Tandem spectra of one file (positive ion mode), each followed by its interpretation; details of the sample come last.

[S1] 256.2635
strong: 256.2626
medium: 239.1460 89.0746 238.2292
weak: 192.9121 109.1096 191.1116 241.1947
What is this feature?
Tentative composition C16H34NO+. A better scan would help confirm this. Retention 425 s.

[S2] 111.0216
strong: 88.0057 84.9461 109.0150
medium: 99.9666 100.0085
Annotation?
Tentative composition C2H8O3P+. A better scan would help confirm this. Retention 466 s.

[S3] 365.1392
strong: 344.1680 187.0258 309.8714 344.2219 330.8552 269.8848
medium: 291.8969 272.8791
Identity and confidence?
Tentative composition C20H22NaO5+. This ion alone may not settle the call. Retention 364 s.

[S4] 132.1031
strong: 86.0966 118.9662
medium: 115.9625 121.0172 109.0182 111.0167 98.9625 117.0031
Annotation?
Ion C6H14NO2+, likely [M+H]+ of C6H13NO2; structure open. Much of the strong signal is not assigned to this ion. Retention 505 s.

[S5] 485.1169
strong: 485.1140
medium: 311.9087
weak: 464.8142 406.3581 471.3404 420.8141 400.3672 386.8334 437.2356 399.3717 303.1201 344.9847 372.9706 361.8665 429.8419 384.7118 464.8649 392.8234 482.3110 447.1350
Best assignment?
Tentative composition C23H21F3N2NaO3S+. This ion alone may not settle the call. Retention 422 s.

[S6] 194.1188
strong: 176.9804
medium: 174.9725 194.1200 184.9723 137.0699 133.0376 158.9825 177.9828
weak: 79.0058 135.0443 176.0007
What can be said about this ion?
Tentative composition C11H16NO2+. A better scan would help confirm this. Much of the strong signal is not assigned to this ion. Retention 347 s.

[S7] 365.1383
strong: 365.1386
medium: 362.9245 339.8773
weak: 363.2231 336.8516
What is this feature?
Composition C20H22NaO5+; not identified further. This ion alone may not settle the call. Retention 365 s.

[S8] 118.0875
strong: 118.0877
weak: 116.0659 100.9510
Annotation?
Tentative composition C5H12NO2+. A better scan would help confirm this. Retention 467 s.

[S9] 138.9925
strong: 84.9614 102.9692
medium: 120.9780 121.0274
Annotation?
Probably not a sample metabolite as such: calcium adduct ion, CaCH7O5+. Retention 374 s.

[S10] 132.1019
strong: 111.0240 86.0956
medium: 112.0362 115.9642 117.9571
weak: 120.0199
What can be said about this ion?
Ion C6H14NO2+, likely [M+H]+ of C6H13NO2; structure open. Much of the strong signal is not assigned to this ion. Retention 508 s.

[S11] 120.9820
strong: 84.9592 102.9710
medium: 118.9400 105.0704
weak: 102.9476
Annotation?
Reads as inorganic or metal-containing ion. A better scan would help confirm this. Retention 392 s.

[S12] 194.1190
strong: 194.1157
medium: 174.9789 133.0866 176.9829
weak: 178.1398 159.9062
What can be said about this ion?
Tentative composition C11H16NO2+. A better scan would help confirm this. Retention 369 s.

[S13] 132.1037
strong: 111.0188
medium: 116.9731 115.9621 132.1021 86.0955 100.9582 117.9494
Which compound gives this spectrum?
Tentative composition C6H14NO2+. A better scan would help confirm this. Much of the strong signal is not assigned to this ion. Retention 494 s.

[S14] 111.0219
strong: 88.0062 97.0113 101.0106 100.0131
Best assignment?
Tentative composition C2H8O3P+. A better scan would help confirm this. Much of the strong signal is not assigned to this ion. Retention 528 s.

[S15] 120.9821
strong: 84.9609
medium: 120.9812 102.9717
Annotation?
Probably not a sample metabolite as such: calcium adduct ion, CaCH5O4+. A better scan would help confirm this. Retention 358 s.

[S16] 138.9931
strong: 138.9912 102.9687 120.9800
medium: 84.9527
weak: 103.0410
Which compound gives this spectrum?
Probably not a sample metabolite as such: calcium adduct ion, CaCH7O5+. A better scan would help confirm this. Retention 375 s.

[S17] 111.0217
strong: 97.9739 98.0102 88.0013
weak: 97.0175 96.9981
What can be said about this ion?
Tentative composition C2H8O3P+. A better scan would help confirm this. Retention 526 s.

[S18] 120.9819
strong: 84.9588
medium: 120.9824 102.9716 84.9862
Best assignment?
Probably not a sample metabolite as such: calcium adduct ion, CaCH5O4+. A better scan would help confirm this. Retention 369 s.

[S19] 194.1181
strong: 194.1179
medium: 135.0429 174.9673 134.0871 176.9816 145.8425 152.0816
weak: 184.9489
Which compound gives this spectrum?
Tentative composition C11H16NO2+. Retention 366 s.

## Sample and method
Instrument: maXis
Study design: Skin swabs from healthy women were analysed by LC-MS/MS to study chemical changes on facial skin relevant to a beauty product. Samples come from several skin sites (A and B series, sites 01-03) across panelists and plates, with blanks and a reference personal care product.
Sample metadata: method: C18 reverse phase, ESI positive, maXis; run type: pooled QC
Project: Shiseido skin samples
Accession: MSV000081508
